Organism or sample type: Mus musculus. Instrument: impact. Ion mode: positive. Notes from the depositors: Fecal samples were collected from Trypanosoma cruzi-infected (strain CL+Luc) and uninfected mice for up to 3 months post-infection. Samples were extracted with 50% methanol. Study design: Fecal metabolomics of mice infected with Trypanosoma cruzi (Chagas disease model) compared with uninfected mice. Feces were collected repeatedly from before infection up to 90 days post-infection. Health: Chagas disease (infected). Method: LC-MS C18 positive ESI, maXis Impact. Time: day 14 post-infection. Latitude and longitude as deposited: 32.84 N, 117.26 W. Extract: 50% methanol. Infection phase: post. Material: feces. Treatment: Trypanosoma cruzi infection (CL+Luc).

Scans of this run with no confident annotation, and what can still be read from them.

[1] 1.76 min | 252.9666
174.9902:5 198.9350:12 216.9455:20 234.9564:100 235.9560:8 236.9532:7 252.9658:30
Reads as inorganic or metal-containing ion.

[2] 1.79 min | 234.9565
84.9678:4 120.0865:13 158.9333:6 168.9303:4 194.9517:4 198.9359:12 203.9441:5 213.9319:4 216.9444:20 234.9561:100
Reads as inorganic or metal-containing ion.

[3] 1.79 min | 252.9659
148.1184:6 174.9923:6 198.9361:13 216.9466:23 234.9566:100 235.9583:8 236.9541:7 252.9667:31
Reads as inorganic or metal-containing ion.

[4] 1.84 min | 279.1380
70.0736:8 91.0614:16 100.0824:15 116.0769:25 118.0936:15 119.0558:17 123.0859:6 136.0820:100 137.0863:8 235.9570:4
Tentative composition C14H19N2O4+. This scan alone may not settle the call. Some main peaks are unassigned, so the spectrum may be mixed.

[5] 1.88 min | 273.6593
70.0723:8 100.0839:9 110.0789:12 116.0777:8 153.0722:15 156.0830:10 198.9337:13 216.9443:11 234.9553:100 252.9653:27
Reads as inorganic or metal-containing ion.

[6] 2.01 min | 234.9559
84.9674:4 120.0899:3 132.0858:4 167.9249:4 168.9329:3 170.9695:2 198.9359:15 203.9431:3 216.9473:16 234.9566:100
Reads as inorganic or metal-containing ion. This scan alone may not settle the call.

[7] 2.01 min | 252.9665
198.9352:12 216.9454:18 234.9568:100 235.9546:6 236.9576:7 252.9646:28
Reads as inorganic or metal-containing ion.

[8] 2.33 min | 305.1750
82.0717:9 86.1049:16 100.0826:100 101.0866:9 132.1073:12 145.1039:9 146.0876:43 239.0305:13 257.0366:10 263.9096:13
Tentative composition C13H25N2O6+. This scan alone may not settle the call. Some main peaks are unassigned, so the spectrum may be mixed.
